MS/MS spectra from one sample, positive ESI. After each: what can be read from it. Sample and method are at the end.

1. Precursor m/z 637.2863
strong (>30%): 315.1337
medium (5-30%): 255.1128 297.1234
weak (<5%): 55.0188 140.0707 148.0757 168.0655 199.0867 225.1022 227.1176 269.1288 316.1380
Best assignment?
Best ion formula, uncertain: C33H41N4O9+. Confidence 0.68. Collision energy 27.5.

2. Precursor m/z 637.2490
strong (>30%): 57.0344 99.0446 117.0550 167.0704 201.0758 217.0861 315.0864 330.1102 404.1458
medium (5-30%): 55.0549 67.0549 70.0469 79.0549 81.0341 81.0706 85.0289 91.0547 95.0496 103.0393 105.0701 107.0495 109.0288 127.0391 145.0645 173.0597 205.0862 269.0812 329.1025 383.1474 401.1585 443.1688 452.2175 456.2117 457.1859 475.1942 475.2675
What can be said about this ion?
Neutral losses: C6H12O6 to 457.1859. Best ion formula, uncertain: C31H41O14+. Confidence 0.82. Collision energy 27.5.

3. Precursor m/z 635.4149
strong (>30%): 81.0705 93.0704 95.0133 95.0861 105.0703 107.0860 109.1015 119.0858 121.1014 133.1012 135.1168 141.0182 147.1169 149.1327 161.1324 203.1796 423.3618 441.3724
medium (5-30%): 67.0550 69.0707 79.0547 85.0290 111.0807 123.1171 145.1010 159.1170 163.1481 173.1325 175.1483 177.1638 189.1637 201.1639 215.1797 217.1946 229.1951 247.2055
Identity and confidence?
C36H59O9+; most likely C36H58O9 as [M+H]+. No structure assigned. Confidence 0.89. Collision energy 27.5.
Chance of each structure for C36H58O9 [M+H]+: soyasapogenol B 3-O-beta-glucuronide, CC1(C)CC(O)C2(C)CCC3(C)C(=CCC4C5(C)CCC(OC6OC(C(=O)O)C(O)C(O)C6O)C(C)(CO)C5CCC43C)C2C1, p=0.17; other, p=0.83

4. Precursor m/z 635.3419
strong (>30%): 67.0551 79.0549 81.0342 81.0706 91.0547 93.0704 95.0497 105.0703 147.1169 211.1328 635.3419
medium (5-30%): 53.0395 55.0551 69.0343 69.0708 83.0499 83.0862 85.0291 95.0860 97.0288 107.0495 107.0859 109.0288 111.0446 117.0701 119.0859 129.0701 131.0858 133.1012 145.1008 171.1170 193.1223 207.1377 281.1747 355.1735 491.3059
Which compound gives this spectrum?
Best ion formula, uncertain: C34H51O11+. Confidence 0.81. Collision energy 27.5.

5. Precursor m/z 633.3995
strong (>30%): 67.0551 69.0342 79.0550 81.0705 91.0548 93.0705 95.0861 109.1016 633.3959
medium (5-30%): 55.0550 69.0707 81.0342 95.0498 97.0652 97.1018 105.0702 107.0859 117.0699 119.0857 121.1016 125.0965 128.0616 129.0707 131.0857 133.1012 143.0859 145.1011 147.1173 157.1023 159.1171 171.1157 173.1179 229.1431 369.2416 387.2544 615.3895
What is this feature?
By mass alone: 145.1011 C11H13+, 131.0857 C10H11+, 121.1016 C9H13+, 119.0857 C9H11+, 117.0699 C9H9+, 109.1016 C8H13+, 107.0859 C8H11+, 105.0702 C8H9+. Collision energy 27.5.

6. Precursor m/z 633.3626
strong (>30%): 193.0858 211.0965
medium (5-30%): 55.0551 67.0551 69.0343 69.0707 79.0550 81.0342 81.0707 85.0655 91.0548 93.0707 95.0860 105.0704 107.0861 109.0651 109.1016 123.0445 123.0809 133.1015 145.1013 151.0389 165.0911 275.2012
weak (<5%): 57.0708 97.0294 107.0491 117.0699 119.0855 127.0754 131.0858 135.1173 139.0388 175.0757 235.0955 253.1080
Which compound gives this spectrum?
Best ion formula, uncertain: C35H53O10+. Confidence 0.59. Collision energy 27.5.

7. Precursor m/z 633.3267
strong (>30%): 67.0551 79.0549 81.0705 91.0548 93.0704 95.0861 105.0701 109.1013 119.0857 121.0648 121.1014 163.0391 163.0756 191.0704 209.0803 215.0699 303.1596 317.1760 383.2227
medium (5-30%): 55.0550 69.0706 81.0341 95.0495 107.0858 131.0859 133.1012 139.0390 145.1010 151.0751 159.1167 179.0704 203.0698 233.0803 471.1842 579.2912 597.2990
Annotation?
Best ion formula, uncertain: C34H49O11+. Confidence 0.88. Collision energy 27.5.

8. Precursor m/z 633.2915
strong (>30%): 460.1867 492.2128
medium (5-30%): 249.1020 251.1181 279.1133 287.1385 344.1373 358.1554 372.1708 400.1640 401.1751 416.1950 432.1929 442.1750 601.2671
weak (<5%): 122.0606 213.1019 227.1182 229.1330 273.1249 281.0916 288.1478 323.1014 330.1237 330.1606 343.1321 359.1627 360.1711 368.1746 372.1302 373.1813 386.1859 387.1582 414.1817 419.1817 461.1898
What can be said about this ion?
Neutral losses: CH4O to 601.2671. Assigned ions: 601.2671 C33H37N4O7+, 492.2128 C27H30N3O6+, 460.1867 C26H26N3O5+, 442.1750 C26H24N3O4+. Best ion formula, uncertain: C34H41N4O8+. Confidence 0.59. Collision energy 27.5.
Chance of each structure for C34H40N4O8 [M+H]+: C=CC1=C(C)C(Cc2[nH]c(C3c4[nH]c(CC5NC(=O)C(C)=C5CCO)c(C)c4C(=O)C3C(=O)OC)c(CCC(=O)O)c2C)NC1=O, p=0.15; C=CC1=C(C)C(Cc2[nH]c(C3C4N=C(CC5NC(=O)C(C)=C5CCO)C(C)=C4C(=O)C3C(=O)OC)c(CCC(=O)O)c2C)NC1=O, p=0.08; other, p=0.77

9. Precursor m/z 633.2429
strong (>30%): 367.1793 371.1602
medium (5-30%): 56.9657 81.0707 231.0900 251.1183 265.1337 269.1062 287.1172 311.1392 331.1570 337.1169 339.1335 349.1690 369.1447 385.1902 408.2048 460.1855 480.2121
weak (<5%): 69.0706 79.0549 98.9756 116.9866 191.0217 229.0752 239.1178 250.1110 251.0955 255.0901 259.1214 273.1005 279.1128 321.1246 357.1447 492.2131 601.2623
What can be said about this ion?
Tentative formulas, best first: C26H41N4O12S+, score 0.12. Collision energy 27.5.

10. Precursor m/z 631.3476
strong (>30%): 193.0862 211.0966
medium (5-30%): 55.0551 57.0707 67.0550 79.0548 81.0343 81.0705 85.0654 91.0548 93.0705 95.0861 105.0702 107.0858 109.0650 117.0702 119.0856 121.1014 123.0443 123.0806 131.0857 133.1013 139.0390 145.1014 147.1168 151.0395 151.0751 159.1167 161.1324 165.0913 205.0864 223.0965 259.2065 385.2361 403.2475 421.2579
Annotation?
Main product ions: 211.0966 C11H15O4+, 193.0862 C11H13O3+. Best ion formula, uncertain: C35H51O10+. Confidence 0.74. Collision energy 27.5.

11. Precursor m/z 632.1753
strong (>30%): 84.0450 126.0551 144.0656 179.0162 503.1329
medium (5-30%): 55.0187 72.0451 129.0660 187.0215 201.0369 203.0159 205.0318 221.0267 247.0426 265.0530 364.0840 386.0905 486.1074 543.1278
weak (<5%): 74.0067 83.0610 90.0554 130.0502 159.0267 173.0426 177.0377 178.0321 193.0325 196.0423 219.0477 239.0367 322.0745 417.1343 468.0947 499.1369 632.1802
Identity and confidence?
Neutral losses: C5H7NO3 to 503.1329. By mass alone: 144.0656 C6H10NO3+, 129.0660 C5H9N2O2+, 126.0551 C6H8NO2+. Collision energy 27.5.

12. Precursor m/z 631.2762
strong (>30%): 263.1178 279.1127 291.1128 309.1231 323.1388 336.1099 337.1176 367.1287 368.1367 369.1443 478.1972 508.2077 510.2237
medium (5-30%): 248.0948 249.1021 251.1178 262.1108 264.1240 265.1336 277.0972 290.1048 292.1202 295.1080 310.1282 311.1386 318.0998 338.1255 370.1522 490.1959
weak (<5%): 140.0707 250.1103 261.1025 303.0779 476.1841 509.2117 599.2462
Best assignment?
Tentative formulas, best first: C34H39N4O8+, score 0.08. Collision energy 27.5.

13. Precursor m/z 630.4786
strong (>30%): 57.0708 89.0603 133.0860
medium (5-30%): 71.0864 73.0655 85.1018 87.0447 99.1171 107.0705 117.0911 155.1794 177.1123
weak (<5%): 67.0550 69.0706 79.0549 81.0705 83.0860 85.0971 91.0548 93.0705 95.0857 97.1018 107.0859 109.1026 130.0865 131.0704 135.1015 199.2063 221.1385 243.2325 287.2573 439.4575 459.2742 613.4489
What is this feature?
[M+NH4]+ of C31H64O11; a weak lead is CCCCCCCCCCCOCCOCCOCCOCCOCCOCCOCCOCCOCCOCCO or something close to it. Likely class: Organooxygen compounds. Confidence 0.59. Collision energy 27.5.
Chance of each structure for C31H64O11 [M+NH4]+: CCCCCCCCCCCOCCOCCOCCOCCOCCOCCOCCOCCOCCOCCO, p=0.59; other, p=0.41

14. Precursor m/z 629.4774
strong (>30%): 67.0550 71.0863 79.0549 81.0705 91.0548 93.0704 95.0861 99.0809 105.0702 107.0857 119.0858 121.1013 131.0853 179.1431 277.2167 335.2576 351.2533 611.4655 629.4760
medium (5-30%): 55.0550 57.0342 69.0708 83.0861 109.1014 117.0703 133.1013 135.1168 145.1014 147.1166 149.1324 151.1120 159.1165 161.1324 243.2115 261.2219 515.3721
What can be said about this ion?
Main product ions: 611.4655 C39H63O5+, 81.0705 C6H9+, 67.0550 C5H7+. Best ion formula, uncertain: C39H65O6+. Collision energy 27.5.

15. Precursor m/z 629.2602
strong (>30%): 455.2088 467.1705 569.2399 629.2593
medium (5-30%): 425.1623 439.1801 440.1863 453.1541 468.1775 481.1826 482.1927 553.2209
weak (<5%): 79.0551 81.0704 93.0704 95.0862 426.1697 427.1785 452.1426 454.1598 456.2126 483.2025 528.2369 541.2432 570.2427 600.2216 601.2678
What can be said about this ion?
Neutral losses: C2H4O2 to 569.2399. Best ion formula, uncertain: C34H37N4O8+. Confidence 0.56. Collision energy 27.5.

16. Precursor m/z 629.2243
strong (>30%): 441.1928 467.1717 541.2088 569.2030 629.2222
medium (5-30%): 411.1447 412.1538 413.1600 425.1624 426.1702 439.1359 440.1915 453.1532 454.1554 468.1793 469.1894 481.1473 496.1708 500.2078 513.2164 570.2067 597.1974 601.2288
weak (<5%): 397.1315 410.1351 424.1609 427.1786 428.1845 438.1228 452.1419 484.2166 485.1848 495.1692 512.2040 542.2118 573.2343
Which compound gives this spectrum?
Neutral losses: CO to 601.2288, CH4O to 597.1974, C2H4O2 to 569.2030, C6H10O5 to 467.1717. Best ion formula, uncertain: C33H33N4O9+. Confidence 0.59. Collision energy 27.5.

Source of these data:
Organism listed for the study: Indigofera bungeana
Mass spectrometer: Q Exactive
Dataset: Reference metabolome of Indigofera bungeana, several tissues, redundant spectra removed
